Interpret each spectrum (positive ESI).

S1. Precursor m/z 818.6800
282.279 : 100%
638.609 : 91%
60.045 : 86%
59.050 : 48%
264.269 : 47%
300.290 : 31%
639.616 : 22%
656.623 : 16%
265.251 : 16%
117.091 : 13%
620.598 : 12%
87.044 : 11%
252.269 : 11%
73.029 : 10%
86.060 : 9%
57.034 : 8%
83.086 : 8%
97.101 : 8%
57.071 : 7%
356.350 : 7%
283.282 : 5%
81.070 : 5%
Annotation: Low-mass fragments fit 97.101 C7H13+, 87.044 C4H7O2+, 86.060 C4H8NO+, 83.086 C6H11+, 73.029 C3H5O2+, 60.045 C2H6NO+, 59.050 C3H7O+, 57.071 C4H9+, 57.034 C3H5O+. It comes off at 6.7 min.

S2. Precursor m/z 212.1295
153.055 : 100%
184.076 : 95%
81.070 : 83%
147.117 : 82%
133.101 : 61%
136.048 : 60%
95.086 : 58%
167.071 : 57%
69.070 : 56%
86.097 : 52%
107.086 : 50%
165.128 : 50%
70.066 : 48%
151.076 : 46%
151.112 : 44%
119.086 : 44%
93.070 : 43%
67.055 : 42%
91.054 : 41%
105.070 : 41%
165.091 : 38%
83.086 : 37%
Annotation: Losses from the precursor: C2H7N to 167.071, C5H7NO3 to 83.086. Low-mass fragments fit 165.128 C11H17O+, 147.117 C11H15+, 133.101 C10H13+, 119.086 C9H11+, 107.086 C8H11+, 105.070 C8H9+, 95.086 C7H11+, 93.070 C7H9+, 91.054 C7H7+, 86.097 C5H12N+, 83.086 C6H11+, 81.070 C6H9+, 70.066 C4H8N+, 69.070 C5H9+, 67.055 C5H7+. Commonly read as 91.054 (benzyl or tropylium), 70.066 (proline immonium), though other structures fit. It comes off at 8.8 min.

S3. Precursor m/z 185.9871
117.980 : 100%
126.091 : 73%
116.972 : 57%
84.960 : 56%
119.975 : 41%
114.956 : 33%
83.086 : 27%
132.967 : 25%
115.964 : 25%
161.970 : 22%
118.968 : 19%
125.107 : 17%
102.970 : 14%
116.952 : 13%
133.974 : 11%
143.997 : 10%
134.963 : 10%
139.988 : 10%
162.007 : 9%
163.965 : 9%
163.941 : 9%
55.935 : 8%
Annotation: Reads as inorganic or metal-containing ion. Estimated probability 0.80. It comes off at 7.8 min.

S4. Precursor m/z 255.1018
209.096 : 100% C15H13O+ (CH2O2 lost)
105.034 : 58% C7H5O+ benzoyl
212.238 : 17%
69.070 : 15% C5H9+
83.086 : 15%
255.101 : 13% C16H15O3+ precursor
177.055 : 11% C10H9O3+ (*C(=O)c1cccc(C(C)C(=O)O)c1)
60.045 : 9%
57.071 : 8% C4H9+
97.102 : 8%
210.101 : 7%
111.117 : 7%
194.073 : 6%
213.241 : 5%
55.055 : 5% C4H7+
118.972 : 3%
89.060 : 3%
214.087 : 3%
71.086 : 3%
Annotation: Likely Ketoprofen, CC(C(=O)O)c1cccc(C(=O)c2ccccc2)c1 (C16H14O3, [M+H]+). Estimated probability 0.80. It comes off at 7.1 min.
Candidates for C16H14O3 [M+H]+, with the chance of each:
- Ketoprofen, CC(C(=O)O)c1cccc(C(=O)c2ccccc2)c1 0.80
- none of these 0.20

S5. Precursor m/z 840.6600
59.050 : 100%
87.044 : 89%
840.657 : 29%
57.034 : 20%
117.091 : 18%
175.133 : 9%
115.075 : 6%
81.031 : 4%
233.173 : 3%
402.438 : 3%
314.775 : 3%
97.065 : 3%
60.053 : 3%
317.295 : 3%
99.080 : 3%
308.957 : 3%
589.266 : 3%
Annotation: Low-mass fragments fit 87.044 C4H7O2+, 59.050 C3H7O+, 57.034 C3H5O+. It comes off at 6.7 min.

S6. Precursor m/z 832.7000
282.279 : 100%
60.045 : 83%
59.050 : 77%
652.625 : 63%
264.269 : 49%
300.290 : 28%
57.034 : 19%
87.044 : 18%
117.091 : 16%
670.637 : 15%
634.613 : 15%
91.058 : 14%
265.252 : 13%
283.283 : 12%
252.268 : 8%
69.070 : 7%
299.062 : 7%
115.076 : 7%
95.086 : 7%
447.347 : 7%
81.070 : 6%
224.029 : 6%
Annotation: Low-mass fragments fit 117.091 C6H13O2+, 115.076 C6H11O2+, 95.086 C7H11+, 87.044 C4H7O2+, 81.070 C6H9+, 69.070 C5H9+, 60.045 C2H6NO+, 59.050 C3H7O+, 57.034 C3H5O+. It comes off at 7.5 min.

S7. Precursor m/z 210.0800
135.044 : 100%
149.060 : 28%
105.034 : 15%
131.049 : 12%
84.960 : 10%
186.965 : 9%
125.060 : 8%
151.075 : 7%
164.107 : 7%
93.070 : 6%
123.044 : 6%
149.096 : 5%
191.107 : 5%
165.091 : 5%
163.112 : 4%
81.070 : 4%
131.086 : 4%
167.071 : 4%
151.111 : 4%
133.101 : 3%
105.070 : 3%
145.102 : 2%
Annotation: Low-mass fragments fit 93.070 C7H9+. It comes off at 8.2 min.

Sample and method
Organism or sample type: Homo sapiens
Acquired on: Q Exactive
Material: urine
Extract: methanol
Clinical group: healthy
Method: C18 positive ESI, Q Exactive
Title: Amerindians UrbanizationGradient
MassIVE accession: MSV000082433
